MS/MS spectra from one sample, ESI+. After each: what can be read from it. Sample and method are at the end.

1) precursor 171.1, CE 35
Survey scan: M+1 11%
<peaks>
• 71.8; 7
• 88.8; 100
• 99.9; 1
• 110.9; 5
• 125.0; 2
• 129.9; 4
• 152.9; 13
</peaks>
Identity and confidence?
Ion formula probably C9H19N2O+. This spectrum alone may not be enough to confirm it. It comes off at 1465 s.

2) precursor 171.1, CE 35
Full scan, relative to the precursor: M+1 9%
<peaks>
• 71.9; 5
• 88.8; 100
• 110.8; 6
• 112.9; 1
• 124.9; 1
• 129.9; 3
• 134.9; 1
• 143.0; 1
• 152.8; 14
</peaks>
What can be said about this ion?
Ion formula probably C9H19N2O+. This spectrum alone may not be enough to confirm it. It comes off at 1452 s.

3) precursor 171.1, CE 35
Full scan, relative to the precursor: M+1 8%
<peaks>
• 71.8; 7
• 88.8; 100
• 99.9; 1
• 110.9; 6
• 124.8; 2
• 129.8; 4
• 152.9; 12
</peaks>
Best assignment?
Ion formula probably C9H19N2O+. This spectrum alone may not be enough to confirm it. It comes off at 1456 s.

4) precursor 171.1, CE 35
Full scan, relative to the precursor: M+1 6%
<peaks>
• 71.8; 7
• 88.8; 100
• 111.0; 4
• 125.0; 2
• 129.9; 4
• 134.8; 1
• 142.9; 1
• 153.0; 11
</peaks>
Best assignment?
Ion formula probably C9H19N2O+. This spectrum alone may not be enough to confirm it. It comes off at 1491 s.

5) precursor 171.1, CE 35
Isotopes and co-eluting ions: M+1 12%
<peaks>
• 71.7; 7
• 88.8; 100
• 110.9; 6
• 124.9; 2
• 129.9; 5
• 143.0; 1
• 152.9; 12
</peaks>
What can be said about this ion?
Ion formula probably C9H19N2O+. This spectrum alone may not be enough to confirm it. It comes off at 1489 s.

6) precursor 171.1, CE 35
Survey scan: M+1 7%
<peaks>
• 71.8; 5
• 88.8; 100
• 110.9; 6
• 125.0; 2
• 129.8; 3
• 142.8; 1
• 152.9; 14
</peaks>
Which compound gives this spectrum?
Ion formula probably C9H19N2O+. This spectrum alone may not be enough to confirm it. It comes off at 1471 s.

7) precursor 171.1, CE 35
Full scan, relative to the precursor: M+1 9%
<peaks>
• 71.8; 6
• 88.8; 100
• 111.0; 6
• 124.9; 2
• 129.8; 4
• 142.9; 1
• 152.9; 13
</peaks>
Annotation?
Ion formula probably C9H19N2O+. This spectrum alone may not be enough to confirm it. It comes off at 1478 s.

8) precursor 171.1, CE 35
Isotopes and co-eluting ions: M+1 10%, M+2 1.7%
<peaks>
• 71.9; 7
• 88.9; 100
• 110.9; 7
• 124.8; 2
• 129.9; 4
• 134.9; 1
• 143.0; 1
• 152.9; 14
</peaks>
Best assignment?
Ion formula probably C9H19N2O+. This spectrum alone may not be enough to confirm it. It comes off at 1474 s.

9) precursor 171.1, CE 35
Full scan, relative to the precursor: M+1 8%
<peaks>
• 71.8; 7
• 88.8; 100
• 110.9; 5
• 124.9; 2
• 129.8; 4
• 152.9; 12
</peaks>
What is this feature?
Ion formula probably C9H19N2O+. This spectrum alone may not be enough to confirm it. It comes off at 1484 s.

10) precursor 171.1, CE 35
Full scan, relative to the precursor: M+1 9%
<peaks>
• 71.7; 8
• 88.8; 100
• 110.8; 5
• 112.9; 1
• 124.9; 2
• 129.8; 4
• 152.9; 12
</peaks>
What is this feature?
Ion formula probably C9H19N2O+. This spectrum alone may not be enough to confirm it. It comes off at 1493 s.

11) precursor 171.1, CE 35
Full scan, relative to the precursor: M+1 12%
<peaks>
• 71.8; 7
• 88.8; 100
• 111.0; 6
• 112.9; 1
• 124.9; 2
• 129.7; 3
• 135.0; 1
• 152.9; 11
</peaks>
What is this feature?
Ion formula probably C9H19N2O+. This spectrum alone may not be enough to confirm it. It comes off at 1486 s.

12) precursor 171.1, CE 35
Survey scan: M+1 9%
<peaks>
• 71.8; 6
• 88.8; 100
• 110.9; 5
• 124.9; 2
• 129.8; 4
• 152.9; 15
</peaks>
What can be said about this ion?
Ion formula probably C9H19N2O+. This spectrum alone may not be enough to confirm it. It comes off at 1459 s.

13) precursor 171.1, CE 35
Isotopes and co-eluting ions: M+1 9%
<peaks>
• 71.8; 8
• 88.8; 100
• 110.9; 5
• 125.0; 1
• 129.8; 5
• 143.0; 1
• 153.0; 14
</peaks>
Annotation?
Ion formula probably C9H19N2O+. This spectrum alone may not be enough to confirm it. It comes off at 1469 s.

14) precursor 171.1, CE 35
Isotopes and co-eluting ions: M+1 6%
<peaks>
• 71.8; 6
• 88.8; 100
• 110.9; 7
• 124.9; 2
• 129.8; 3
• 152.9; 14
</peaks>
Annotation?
Ion formula probably C9H19N2O+. This spectrum alone may not be enough to confirm it. It comes off at 1481 s.

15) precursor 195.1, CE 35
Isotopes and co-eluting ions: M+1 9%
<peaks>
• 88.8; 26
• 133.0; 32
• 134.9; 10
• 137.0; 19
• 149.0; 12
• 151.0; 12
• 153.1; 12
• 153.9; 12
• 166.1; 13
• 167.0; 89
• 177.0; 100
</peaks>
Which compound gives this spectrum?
Ion formula probably C8H11N4O2+. This spectrum alone may not be enough to confirm it. It comes off at 1490 s.

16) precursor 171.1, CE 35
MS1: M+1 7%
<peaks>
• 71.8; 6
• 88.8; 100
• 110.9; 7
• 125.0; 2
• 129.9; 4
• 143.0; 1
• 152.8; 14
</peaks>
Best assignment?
Ion formula probably C9H19N2O+. This spectrum alone may not be enough to confirm it. It comes off at 1448 s.

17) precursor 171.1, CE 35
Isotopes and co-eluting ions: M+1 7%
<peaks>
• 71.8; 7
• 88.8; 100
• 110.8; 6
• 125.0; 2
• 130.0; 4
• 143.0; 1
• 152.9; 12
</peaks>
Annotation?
Ion formula probably C9H19N2O+. This spectrum alone may not be enough to confirm it. It comes off at 1457 s.

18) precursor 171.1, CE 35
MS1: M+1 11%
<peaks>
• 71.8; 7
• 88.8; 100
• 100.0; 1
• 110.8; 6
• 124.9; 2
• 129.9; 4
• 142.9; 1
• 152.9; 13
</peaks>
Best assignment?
Ion formula probably C9H19N2O+. This spectrum alone may not be enough to confirm it. It comes off at 1450 s.

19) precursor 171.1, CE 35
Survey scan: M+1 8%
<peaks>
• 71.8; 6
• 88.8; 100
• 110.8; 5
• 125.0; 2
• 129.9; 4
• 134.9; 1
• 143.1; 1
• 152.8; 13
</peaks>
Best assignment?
Ion formula probably C9H19N2O+. This spectrum alone may not be enough to confirm it. It comes off at 1488 s.

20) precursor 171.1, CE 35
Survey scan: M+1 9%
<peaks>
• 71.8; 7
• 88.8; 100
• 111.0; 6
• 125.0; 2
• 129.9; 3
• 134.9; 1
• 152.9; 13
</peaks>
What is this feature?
Ion formula probably C9H19N2O+. This spectrum alone may not be enough to confirm it. It comes off at 1463 s.

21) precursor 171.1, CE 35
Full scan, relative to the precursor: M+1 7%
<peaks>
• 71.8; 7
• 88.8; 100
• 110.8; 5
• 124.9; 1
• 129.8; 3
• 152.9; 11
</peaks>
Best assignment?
Ion formula probably C9H19N2O+. This spectrum alone may not be enough to confirm it. It comes off at 1454 s.

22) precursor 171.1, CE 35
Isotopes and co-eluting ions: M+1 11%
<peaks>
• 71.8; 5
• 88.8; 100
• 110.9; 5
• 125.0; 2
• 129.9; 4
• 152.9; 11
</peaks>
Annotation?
Ion formula probably C9H19N2O+. This spectrum alone may not be enough to confirm it. It comes off at 1480 s.

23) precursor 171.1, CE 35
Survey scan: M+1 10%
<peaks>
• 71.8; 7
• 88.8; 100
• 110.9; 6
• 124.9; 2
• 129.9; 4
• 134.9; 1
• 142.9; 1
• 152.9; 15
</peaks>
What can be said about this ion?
Ion formula probably C9H19N2O+. This spectrum alone may not be enough to confirm it. It comes off at 1476 s.

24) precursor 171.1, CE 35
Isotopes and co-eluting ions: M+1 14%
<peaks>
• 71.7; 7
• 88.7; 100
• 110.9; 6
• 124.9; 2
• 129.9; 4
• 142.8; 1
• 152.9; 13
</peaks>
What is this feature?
Ion formula probably C9H19N2O+. This spectrum alone may not be enough to confirm it. It comes off at 1461 s.

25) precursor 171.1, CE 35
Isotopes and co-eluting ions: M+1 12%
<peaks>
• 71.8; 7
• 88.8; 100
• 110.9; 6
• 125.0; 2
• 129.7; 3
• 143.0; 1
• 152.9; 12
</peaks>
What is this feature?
Ion formula probably C9H19N2O+. This spectrum alone may not be enough to confirm it. It comes off at 1472 s.

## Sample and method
Organism listed for the study: Solanum lycopersicum
Instrument: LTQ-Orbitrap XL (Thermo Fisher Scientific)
Sample: dev stage: stage 2 fruit; tissue: fruit; isolate: KTP001; organism: Solanum lycopersicum
Data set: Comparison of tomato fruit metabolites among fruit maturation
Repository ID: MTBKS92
